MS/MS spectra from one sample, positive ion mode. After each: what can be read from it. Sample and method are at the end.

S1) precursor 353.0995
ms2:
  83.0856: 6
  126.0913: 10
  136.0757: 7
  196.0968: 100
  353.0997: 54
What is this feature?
Composition C18H18NaO6+; not identified further. Another ion of the same compound would help confirm this. Much of the strong signal is not assigned to this ion. Eluted at 206 s.

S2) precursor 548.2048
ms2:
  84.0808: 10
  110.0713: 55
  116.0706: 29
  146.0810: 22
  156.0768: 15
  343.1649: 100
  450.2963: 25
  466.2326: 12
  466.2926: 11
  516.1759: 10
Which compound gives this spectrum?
Low-mass fragments fit 156.0768 C6H10N3O2+, 146.0810 C6H12NO3+, 116.0706 C5H10NO2+, 110.0713 C5H8N3+, 84.0808 C5H10N+. Formula: undetermined. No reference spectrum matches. Eluted at 199 s.

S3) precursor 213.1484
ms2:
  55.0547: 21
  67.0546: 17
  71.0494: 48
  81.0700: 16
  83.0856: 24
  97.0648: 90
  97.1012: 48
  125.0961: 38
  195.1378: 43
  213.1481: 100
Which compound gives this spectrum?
Losses from the precursor: H2O to 195.1378. Low-mass fragments fit 125.0961 C8H13O+, 97.1012 C7H13+, 97.0648 C6H9O+, 83.0856 C6H11+, 81.0700 C6H9+, 71.0494 C4H7O+, 67.0546 C5H7+, 55.0547 C4H7+. Formula: undetermined. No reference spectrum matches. Eluted at 206 s.

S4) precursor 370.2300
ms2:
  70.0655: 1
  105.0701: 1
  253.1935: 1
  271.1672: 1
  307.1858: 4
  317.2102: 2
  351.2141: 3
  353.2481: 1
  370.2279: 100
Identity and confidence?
Low-mass fragments fit 105.0701 C8H9+, 70.0655 C4H8N+. Formula: undetermined. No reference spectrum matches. Eluted at 214 s.

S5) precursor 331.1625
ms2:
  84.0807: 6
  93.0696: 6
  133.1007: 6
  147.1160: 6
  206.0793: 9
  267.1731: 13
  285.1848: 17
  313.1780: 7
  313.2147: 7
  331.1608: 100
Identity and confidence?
Low-mass fragments fit 133.1007 C10H13+, 93.0696 C7H9+, 84.0807 C5H10N+. Formula: undetermined. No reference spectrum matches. Eluted at 197 s.

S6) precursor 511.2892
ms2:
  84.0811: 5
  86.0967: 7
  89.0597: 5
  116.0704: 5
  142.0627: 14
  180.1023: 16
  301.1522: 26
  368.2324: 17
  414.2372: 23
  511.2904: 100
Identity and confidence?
Likely formula C26H40N4O5 ([M+Na]+, ion C26H40N4NaO5+). Class: Polypeptides. Eluted at 213 s.
Fragment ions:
84.0811 = C5H10N+
86.0967 = C5H12N+
116.0704 = C5H10NO2+
142.0627 = C8H9NNa+
180.1023 = C10H14NO2+
301.1522 = C15H22N2NaO3+
368.2324 = C22H30N3O2+
511.2904 = precursor

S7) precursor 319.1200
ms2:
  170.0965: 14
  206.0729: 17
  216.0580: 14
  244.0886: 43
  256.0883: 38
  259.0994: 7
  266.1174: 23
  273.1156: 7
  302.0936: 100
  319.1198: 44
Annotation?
Reads as metal adduct ion. Eluted at 201 s.

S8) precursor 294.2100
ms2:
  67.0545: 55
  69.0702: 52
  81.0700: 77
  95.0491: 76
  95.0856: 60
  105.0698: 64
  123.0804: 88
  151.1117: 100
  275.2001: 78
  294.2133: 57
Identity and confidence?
Low-mass fragments fit 81.0700 C6H9+, 69.0702 C5H9+, 67.0545 C5H7+. Formula: undetermined. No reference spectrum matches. Eluted at 213 s.

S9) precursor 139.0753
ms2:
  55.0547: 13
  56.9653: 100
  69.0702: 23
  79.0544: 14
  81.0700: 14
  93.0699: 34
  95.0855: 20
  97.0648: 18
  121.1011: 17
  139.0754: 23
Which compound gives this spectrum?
Composition C8H11O2+; not identified further. Eluted at 199 s.
Fragment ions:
55.0547 = C4H7+ (loss of C4H4O2)
69.0702 = C5H9+ (loss of C3H2O2)
79.0544 = C6H7+ (loss of C2H4O2)
81.0700 = C6H9+ (loss of C2H2O2)
93.0699 = C7H9+ (loss of CH2O2)
95.0855 = C7H11+ (loss of CO2)
97.0648 = C6H9O+ (loss of C2H2O)
139.0754 = precursor

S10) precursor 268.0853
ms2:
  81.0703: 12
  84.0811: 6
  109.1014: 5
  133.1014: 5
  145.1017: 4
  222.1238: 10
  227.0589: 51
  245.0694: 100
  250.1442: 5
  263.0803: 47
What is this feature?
Low-mass fragments fit 109.1014 C8H13+, 84.0811 C5H10N+, 81.0703 C6H9+. Formula: undetermined. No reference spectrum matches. Eluted at 197 s.

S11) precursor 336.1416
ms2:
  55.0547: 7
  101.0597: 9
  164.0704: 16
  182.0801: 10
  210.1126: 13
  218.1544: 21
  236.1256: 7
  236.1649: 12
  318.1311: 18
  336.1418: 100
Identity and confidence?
Best ion formula, uncertain: C15H23NNaO6+. Eluted at 200 s.
Fragment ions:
55.0547 = C4H7+
101.0597 = C5H9O2+
164.0704 = C9H10NO2+
210.1126 = C11H16NO3+
218.1544 = C14H20NO+
236.1256 = C11H19NNaO3+
318.1311 = C15H21NNaO5+ (loss of H2O)
336.1418 = precursor

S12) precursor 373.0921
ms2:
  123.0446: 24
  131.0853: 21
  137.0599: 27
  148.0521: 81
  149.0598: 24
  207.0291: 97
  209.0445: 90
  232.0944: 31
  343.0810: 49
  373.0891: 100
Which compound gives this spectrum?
Losses from the precursor: CH2O to 343.0810. Low-mass fragments fit 137.0599 C8H9O2+, 131.0853 C10H11+, 123.0446 C7H7O2+. Ranked ion formulas (unconfirmed): C17H17ClF3N2O2+ (96% of fragment height). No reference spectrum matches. Eluted at 208 s.

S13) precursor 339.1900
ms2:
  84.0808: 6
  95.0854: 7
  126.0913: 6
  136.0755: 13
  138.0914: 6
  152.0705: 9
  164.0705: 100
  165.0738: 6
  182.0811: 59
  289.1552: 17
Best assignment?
Low-mass fragments fit 152.0705 C8H10NO2+, 138.0914 C8H12NO+, 136.0755 C8H10NO+, 126.0913 C7H12NO+, 95.0854 C7H11+, 84.0808 C5H10N+. Ranked ion formulas (unconfirmed): C17H27N2O5+ (86% of fragment height). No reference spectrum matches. Eluted at 200 s.

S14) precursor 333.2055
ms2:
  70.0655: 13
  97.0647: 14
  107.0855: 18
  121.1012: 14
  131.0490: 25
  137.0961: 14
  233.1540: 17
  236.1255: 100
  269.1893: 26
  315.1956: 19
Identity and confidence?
Losses from the precursor: H2O to 315.1956, CH2O2 + H2O to 269.1893. Low-mass fragments fit 137.0961 C9H13O+, 121.1012 C9H13+, 107.0855 C8H11+, 97.0647 C6H9O+, 70.0655 C4H8N+. Formula: undetermined. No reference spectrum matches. Eluted at 210 s.

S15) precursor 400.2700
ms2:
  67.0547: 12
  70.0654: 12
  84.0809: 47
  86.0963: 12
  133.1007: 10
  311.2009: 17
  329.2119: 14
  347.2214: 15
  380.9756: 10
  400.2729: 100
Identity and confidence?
A weak lead: CAR 14:2;O2, C21H37NO6, [M+H]+. This scan alone may not settle the call. Eluted at 209 s.
Fragment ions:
67.0547 = C5H7+
70.0654 = C4H8N+
84.0809 = C5H10N+
86.0963 = C5H12N+
133.1007 = C10H13+
311.2009 = C21H27O2+ (loss of H11NO4)
329.2119 = C21H29O3+ (loss of H9NO3)
347.2214 = C21H31O4+ (loss of 2 H2O + NH3)
400.2729 = precursor

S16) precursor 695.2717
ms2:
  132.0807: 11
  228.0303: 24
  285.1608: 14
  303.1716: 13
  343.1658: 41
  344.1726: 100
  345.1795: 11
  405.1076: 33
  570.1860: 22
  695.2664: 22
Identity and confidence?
Low-mass fragments fit 132.0807 C9H10N+. Formula: undetermined. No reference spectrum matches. Eluted at 204 s.

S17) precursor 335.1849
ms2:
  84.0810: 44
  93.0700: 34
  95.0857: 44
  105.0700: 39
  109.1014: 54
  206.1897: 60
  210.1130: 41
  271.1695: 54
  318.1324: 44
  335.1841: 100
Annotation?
Losses from the precursor: CH2O2 + H2O to 271.1695. Low-mass fragments fit 109.1014 C8H13+, 105.0700 C8H9+, 95.0857 C7H11+, 93.0700 C7H9+, 84.0810 C5H10N+. Formula: undetermined. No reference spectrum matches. Eluted at 198 s.

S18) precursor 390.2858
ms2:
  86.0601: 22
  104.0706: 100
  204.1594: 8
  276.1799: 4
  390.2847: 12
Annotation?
Low-mass fragments fit 104.0706 C4H10NO2+, 86.0601 C4H8NO+. Ranked ion formulas (unconfirmed): C20H40NO6+ (79% of fragment height). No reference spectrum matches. Eluted at 219 s.

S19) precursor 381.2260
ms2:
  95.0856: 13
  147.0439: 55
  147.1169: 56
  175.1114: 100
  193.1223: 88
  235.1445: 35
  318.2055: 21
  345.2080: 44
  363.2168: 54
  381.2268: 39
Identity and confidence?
Composition C21H33O6+; not identified further. This scan alone may not settle the call. Eluted at 219 s.
Fragment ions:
95.0856 = C7H11+
147.0439 = C9H7O2+
147.1169 = C11H15+
175.1114 = C12H15O+
193.1223 = C12H17O2+
363.2168 = C21H31O5+ (loss of H2O)
381.2268 = precursor

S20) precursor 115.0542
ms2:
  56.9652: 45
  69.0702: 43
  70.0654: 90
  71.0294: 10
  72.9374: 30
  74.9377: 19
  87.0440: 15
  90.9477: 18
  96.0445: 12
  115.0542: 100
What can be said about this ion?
Formula: undetermined. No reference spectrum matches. Eluted at 202 s.

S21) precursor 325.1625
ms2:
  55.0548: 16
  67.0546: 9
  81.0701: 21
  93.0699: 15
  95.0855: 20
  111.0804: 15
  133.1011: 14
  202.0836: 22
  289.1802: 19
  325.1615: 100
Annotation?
Low-mass fragments fit 133.1011 C10H13+, 111.0804 C7H11O+, 95.0855 C7H11+, 93.0699 C7H9+, 81.0701 C6H9+, 67.0546 C5H7+, 55.0548 C4H7+. Formula: undetermined. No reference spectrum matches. Eluted at 215 s.

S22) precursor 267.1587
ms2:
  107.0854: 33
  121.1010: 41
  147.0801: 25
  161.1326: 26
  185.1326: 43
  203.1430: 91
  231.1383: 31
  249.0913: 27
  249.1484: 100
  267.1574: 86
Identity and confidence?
Losses from the precursor: H2O to 249.1484, 2 H2O to 231.1383, CH2O2 + H2O to 203.1430, C6H10O4 to 121.1010. Low-mass fragments fit 161.1326 C12H17+, 121.1010 C9H13+, 107.0854 C8H11+. Formula: undetermined. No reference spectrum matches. Eluted at 206 s.

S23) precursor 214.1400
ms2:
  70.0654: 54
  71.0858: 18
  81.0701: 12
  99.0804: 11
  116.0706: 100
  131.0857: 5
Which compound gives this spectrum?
Low-mass fragments fit 71.0858 C5H11+. Formula: undetermined. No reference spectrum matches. Eluted at 210 s.

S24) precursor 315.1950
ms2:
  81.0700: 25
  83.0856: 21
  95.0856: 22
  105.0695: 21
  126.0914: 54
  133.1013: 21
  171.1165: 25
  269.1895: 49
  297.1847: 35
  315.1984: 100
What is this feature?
Losses from the precursor: H2O to 297.1847, CH2O2 to 269.1895. Low-mass fragments fit 171.1165 C13H15+, 133.1013 C10H13+, 126.0914 C7H12NO+, 105.0695 C8H9+, 95.0856 C7H11+, 83.0856 C6H11+, 81.0700 C6H9+. Formula: undetermined. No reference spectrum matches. Eluted at 203 s.

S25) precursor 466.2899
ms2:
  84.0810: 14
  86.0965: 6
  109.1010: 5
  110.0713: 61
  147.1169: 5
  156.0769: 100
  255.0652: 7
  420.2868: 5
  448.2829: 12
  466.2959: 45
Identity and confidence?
Best ion formula, uncertain: C24H40N3O6+. Eluted at 198 s.
Fragment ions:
84.0810 = C5H10N+
86.0965 = C5H12N+
109.1010 = C8H13+
110.0713 = C5H8N3+
147.1169 = C11H15+
156.0769 = C6H10N3O2+
255.0652 = C15H11O4+
420.2868 = C23H38N3O4+ (loss of CH2O2)
466.2959 = precursor

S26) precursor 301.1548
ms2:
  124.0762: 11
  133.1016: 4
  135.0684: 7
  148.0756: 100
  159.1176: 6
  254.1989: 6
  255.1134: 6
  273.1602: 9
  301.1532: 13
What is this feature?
Best ion formula, uncertain: C17H21N2O3+. Eluted at 219 s.
Fragment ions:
124.0762 = C7H10NO+
133.1016 = C10H13+
148.0756 = C9H10NO+
159.1176 = C12H15+
255.1134 = C15H15N2O2+ (loss of C2H6O)
273.1602 = C16H21N2O2+ (loss of CO)
301.1532 = precursor

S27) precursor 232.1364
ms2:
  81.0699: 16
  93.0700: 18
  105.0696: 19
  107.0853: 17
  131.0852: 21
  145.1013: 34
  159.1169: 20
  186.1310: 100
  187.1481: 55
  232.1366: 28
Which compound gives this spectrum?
Best ion formula, uncertain: C11H22NO2S+. Eluted at 218 s.
Candidates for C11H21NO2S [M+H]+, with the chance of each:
2-heptyl-1,3-thiazolidine-4-carboxylic acid, CCCCCCCC1NC(C(=O)O)CS1: 0.15
something else: 0.85
Fragment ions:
81.0699 = C6H9+
93.0700 = C7H9+
105.0696 = C8H9+
107.0853 = C8H11+
131.0852 = C10H11+
145.1013 = C11H13+ (loss of H9NO2S)
186.1310 = C10H20NS+ (loss of CH2O2)
232.1366 = precursor

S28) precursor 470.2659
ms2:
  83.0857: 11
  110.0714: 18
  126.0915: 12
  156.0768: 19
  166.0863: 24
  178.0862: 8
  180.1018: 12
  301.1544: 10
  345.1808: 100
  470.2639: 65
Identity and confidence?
Best ion formula, uncertain: C26H36N3O5+. Possibly formed in the source. Eluted at 219 s.
Fragment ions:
83.0857 = C6H11+
110.0714 = C5H8N3+
126.0915 = C7H12NO+
156.0768 = C6H10N3O2+
166.0863 = C9H12NO2+
178.0862 = C10H12NO2+
180.1018 = C10H14NO2+
301.1544 = C17H21N2O3+
345.1808 = C19H25N2O4+
470.2639 = precursor

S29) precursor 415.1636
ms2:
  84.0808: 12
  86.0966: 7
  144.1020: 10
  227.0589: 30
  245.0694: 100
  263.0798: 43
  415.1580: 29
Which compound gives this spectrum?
Low-mass fragments fit 144.1020 C7H14NO2+, 86.0966 C5H12N+, 84.0808 C5H10N+. Formula: undetermined. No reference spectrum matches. Eluted at 196 s.

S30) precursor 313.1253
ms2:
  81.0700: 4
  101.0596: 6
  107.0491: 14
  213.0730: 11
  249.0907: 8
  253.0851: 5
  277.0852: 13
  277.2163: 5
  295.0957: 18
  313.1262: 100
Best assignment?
Low-mass fragments fit 107.0491 C7H7O+, 101.0596 C5H9O2+, 81.0700 C6H9+. Formula: undetermined. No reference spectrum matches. Eluted at 208 s.

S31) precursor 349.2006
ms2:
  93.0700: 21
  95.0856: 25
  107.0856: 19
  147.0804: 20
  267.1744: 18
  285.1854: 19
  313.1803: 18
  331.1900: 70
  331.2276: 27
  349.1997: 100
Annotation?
Losses from the precursor: H2O to 331.1900, 2 H2O to 313.1803, CH2O2 + H2O to 285.1854. Low-mass fragments fit 107.0856 C8H11+, 95.0856 C7H11+, 93.0700 C7H9+. Formula: undetermined. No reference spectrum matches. Eluted at 220 s.

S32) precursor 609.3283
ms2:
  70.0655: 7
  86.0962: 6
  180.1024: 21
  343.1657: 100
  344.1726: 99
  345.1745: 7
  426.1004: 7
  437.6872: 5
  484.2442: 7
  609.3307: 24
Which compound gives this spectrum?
Best ion formula, uncertain: C33H45N4O7+. Class: Tetrapyrroles and derivatives. Eluted at 209 s.
Fragment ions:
70.0655 = C4H8N+
86.0962 = C5H12N+
180.1024 = C10H14NO2+
343.1657 = C19H23N2O4+
344.1726 = C19H24N2O4+•
484.2442 = C26H34N3O6+
609.3307 = precursor

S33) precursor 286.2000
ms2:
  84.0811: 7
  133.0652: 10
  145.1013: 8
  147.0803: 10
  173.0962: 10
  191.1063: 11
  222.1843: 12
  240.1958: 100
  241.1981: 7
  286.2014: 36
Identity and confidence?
Best ion formula, uncertain: C15H28NO4+. Eluted at 193 s.
Fragment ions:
84.0811 = C5H10N+
133.0652 = C9H9O+
145.1013 = C11H13+
147.0803 = C10H11O+
173.0962 = C12H13O+
191.1063 = C12H15O2+ (loss of C3H13NO2)
222.1843 = C14H24NO+ (loss of CH2O2 + H2O)
240.1958 = C14H26NO2+ (loss of CH2O2)
286.2014 = precursor

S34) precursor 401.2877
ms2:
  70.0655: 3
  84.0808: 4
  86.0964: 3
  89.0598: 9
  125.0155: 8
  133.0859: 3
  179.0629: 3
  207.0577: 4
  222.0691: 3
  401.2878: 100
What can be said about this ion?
Low-mass fragments fit 133.0859 C6H13O3+, 89.0598 C4H9O2+, 86.0964 C5H12N+, 84.0808 C5H10N+, 70.0655 C4H8N+. Formula: undetermined. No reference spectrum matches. Eluted at 198 s.

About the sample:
Species: Mus musculus
Instrument: Q Exactive
This injection: material: stool; extract: methanol-water (1:1); method: C18 reverse phase, positive mode, Q Exactive; treatment: BBS (control); latitude and longitude as deposited: 42.06 N, 87.67 W; sleep: ad libitum; time: surgery; strain: C57BL/6N
Project: ONR Primary - Stool
MassIVE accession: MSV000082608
